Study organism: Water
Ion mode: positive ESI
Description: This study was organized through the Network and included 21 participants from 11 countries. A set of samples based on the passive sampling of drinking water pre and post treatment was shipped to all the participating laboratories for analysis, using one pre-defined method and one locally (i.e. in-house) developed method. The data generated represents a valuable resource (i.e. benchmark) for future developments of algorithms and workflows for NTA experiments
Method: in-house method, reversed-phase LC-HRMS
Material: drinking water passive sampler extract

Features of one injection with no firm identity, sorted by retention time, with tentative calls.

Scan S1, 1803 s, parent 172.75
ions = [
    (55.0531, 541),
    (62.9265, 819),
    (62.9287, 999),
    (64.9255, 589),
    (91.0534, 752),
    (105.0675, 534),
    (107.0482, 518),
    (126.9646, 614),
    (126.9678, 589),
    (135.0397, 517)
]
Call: No annotation.

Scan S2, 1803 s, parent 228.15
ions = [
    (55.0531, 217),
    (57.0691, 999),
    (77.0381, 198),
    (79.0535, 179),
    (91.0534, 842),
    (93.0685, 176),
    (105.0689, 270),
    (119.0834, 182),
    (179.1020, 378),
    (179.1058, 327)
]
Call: No annotation.

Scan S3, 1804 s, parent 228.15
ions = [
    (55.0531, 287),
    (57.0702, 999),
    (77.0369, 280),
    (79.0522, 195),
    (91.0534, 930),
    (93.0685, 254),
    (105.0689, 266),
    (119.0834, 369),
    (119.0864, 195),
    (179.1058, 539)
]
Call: Small ions: 57.0702 C4H9+.

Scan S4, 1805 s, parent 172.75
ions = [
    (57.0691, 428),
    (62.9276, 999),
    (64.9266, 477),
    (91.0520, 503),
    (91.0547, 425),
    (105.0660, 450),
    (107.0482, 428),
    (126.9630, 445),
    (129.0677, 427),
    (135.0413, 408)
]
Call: Unassigned.

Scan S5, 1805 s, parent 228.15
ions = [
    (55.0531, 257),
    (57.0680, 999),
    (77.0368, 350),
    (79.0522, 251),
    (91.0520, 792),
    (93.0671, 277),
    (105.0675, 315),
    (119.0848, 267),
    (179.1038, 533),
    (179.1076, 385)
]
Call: No annotation.

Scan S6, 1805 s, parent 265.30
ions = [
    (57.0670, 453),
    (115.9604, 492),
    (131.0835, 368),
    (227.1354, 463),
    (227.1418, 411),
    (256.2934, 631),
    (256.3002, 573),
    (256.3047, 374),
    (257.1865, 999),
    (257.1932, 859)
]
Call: Unknown.

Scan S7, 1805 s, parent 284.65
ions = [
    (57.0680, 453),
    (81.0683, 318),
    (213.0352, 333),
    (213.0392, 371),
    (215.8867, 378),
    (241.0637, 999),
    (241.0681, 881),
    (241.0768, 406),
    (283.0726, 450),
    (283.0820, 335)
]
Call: No annotation.

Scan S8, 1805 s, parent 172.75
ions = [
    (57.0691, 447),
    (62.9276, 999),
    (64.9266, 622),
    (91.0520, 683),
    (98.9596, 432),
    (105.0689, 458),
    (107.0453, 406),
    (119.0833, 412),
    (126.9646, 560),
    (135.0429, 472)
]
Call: Unknown.

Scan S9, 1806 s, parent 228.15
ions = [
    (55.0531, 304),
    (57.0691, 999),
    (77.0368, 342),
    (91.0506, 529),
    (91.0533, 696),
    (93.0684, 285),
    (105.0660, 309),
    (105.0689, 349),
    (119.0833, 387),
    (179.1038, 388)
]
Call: Unassigned.

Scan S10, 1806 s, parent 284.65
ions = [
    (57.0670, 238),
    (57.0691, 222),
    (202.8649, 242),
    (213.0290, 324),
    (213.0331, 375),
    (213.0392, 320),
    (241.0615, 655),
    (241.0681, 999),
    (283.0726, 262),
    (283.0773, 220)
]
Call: No confident match or formula.

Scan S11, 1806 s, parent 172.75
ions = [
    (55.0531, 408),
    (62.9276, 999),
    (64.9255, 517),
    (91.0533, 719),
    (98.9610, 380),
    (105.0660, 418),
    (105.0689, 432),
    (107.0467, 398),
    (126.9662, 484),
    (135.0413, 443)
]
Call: No annotation.

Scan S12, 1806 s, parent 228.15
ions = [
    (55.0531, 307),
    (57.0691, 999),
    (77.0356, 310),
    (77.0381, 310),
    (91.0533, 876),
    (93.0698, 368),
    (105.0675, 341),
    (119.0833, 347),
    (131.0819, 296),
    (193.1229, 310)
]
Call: Small ions: 93.0698 C7H9+.

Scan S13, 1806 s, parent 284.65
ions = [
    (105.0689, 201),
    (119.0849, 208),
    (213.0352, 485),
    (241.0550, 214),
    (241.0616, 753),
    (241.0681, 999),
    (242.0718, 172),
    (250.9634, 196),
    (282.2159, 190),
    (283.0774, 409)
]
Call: Unknown.

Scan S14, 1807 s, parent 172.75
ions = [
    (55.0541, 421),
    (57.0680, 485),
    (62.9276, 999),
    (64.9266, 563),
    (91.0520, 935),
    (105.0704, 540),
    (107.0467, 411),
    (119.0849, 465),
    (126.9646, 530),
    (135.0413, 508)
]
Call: No confident match or formula.

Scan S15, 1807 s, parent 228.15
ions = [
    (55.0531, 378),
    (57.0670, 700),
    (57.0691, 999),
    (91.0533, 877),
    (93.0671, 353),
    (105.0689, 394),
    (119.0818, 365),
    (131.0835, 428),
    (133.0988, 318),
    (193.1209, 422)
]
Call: No confident match or formula.

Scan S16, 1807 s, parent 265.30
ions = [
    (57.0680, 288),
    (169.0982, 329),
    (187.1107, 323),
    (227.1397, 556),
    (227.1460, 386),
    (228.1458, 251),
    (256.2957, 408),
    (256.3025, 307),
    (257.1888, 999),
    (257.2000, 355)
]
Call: No confident match or formula.

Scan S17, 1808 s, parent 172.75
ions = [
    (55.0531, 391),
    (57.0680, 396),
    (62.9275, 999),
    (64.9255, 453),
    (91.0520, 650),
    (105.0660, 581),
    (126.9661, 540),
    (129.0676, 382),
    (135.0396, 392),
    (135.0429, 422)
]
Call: Not annotated.

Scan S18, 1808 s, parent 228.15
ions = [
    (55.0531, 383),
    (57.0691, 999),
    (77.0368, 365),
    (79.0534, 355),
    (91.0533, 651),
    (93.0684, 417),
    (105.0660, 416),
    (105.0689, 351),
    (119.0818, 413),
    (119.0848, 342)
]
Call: Unassigned.

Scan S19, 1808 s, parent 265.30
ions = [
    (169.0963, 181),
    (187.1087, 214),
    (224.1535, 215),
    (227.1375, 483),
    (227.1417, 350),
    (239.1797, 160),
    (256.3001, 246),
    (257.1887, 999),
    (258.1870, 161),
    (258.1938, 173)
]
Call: Not annotated.

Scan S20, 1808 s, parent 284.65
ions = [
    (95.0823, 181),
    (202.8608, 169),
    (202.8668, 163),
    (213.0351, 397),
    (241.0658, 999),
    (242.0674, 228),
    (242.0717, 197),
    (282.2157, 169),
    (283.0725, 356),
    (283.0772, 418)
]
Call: No confident match or formula.

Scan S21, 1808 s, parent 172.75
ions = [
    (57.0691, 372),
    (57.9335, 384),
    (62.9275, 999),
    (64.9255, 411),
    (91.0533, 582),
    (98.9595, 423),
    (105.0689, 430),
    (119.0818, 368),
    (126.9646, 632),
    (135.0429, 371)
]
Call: No confident match or formula.

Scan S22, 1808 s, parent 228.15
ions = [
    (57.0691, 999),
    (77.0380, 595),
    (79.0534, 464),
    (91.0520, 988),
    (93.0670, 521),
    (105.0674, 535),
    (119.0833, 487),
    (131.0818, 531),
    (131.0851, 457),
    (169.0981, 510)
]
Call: Unassigned.

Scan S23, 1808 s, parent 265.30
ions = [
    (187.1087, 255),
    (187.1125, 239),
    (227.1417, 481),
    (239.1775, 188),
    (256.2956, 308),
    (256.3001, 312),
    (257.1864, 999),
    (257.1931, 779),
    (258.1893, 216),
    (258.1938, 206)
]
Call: Not annotated.

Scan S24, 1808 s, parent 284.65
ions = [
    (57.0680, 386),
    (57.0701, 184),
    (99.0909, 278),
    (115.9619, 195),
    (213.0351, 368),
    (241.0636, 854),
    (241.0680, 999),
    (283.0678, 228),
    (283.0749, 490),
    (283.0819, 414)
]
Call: Small ions: 57.0701 C4H9+.

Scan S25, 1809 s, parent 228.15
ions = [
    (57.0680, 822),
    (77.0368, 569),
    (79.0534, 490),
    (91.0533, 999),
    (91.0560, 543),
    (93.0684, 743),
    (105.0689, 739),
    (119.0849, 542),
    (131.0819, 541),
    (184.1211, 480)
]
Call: No annotation.

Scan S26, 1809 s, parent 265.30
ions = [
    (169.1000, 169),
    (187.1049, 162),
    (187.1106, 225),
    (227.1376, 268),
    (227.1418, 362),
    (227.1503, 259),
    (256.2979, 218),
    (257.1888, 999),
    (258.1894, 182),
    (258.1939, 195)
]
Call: Not annotated.

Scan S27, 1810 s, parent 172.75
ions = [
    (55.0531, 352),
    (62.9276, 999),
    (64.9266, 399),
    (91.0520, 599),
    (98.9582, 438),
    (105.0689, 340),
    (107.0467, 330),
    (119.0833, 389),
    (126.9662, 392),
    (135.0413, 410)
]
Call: Unknown.

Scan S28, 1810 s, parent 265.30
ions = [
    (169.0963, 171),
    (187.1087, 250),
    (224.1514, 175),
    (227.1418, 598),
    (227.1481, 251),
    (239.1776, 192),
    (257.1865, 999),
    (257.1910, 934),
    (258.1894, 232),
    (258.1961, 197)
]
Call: Unassigned.

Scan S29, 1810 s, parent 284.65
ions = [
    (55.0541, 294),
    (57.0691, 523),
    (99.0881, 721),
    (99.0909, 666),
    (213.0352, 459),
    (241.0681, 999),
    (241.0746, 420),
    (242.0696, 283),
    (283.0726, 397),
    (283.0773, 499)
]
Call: Small ions: 55.0541 C4H7+.

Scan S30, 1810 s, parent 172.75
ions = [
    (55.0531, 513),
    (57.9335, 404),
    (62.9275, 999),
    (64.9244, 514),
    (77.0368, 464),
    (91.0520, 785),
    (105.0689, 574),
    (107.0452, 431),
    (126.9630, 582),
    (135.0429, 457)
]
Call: Unknown.
